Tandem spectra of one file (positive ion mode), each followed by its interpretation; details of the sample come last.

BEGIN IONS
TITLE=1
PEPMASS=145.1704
58.0655 56 C3H8N+ loss of C5H13N
62.9294 11
100.1124 65 C6H14N+ loss of C2H7N
121.9664 100
END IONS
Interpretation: Best ion formula, uncertain: C8H21N2+. Confidence 0.71. Retention 7.6 min. CE 30.
Candidates for C8H20N2 [M+H]+, with the chance of each: 10% 1-N,1-N,3-N,3-N-tetramethylbutane-1,3-diamine, CC(CCN(C)C)N(C)C | 7% N',N'-dimethylhexane-1,6-diamine, CN(C)CCCCCCN | 4% N,N'-diethylbutane-1,4-diamine, CCNCCCCNCC | 79% none of these

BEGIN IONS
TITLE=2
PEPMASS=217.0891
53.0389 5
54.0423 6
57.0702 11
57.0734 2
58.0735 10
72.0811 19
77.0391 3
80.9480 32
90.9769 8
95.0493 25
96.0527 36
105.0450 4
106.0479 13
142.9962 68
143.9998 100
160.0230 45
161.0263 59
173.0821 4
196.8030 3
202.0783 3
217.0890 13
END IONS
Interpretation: Mass differences fit C4H8 to 161.0263. Small ions: 95.0493 C6H7O+, 57.0702 C4H9+, 53.0389 C4H5+. Retention 7.6 min. CE 30.

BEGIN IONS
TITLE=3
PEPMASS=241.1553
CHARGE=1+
58.0655 1 C3H8N+ loss of C9H13NO3
84.0809 1 C5H10N+ loss of C7H11NO3
98.0968 1 C6H12N+ loss of C6H9NO3
196.0977 1 C10H14NO3+ loss of C2H7N
196.1705 1
200.1745 1
241.1553 100 precursor
END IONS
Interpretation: Best ion formula, uncertain: C12H21N2O3+. Confidence 0.82. Retention 7.6 min. CE 30.
Candidates, with the chance of each: 19% N,N-dimethyl-prolyl-proline, C[N+]1(C)CCCC1C(=O)N1CCCC1C(=O)O as [M]+ | 5% CCN1CCCC1CN1CC(C(=O)O)CC1=O as [M+H]+ | 76% none of these

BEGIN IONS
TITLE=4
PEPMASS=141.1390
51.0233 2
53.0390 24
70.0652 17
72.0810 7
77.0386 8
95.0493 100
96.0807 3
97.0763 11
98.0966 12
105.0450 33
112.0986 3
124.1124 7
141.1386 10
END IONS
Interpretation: C8H17N2+; most likely C8H16N2 as [M+H]+. No structure assigned. Much of the strong signal is not assigned to this ion. The spectrum may be mixed. Retention 7.6 min. CE 30.

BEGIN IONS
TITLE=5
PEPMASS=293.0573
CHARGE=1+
204.0096 31 C8H7NNaO2S+ loss of C3H7NO2
248.0358 100 C10H11NNaO3S+ loss of CH3NO
276.0315 5 C11H11NNaO4S+ loss of NH3
293.0574 81 precursor
END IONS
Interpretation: Likely 3-(Cystein-S-yl)paracetamol, CC(=O)Nc1ccc(O)c(SCC(N)C(=O)O)c1 (C11H14N2O4S, [M+Na]+). Confidence 0.75. Retention 7.6 min. CE 30.
Candidates for C11H14N2O4S [M+Na]+, with the chance of each: 75% 3-(Cystein-S-yl)paracetamol, CC(=O)Nc1ccc(O)c(SCC(N)C(=O)O)c1 | 25% none of these

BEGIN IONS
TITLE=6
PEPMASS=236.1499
51.0790 1
59.0384 1
60.9662 1
69.0842 1
82.9451 1
95.0488 1
104.1072 36 C5H14NO+ loss of C5H8O4
141.0004 2
219.0480 16
236.1499 100 precursor
END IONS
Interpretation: Best ion formula, uncertain: C10H22NO5+. Confidence 0.64. Retention 7.7 min. CE 30.
Candidates for C10H22NO5 [M]+, with the chance of each: 9% C[N+](C)(C)CCOC1OC(CO)C(O)C1O (in silico) | 6% C[N+](C)(C)CCOC1OCC(O)C(O)C1O (in silico) | 85% none of these

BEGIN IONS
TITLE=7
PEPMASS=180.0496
83.0216 8
120.0171 22 C3H3N3NaO+ loss of CH4N2O
137.0439 33
138.0917 12
180.0498 100 precursor
END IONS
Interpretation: C4H7N5NaO2+; most likely C4H7N5O2 as [M+Na]+. No structure assigned. Confidence 0.82. Retention 7.7 min. CE 30.

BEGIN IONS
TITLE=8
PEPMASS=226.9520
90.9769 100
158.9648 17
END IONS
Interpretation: Reads as salt cluster ion (C3HO4F3Na3+). This scan alone may not settle the call. Confidence 0.95. Retention 7.7 min. CE 30.

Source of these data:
Sample origin: Homo sapiens
Mass spectrometer: Thermo Q Exactive Plus Orbitrap
Sample metadata: material: jejunum lumen supernatant; method: HILIC, positive mode; time: time point 15; factor: Time point 15
Project: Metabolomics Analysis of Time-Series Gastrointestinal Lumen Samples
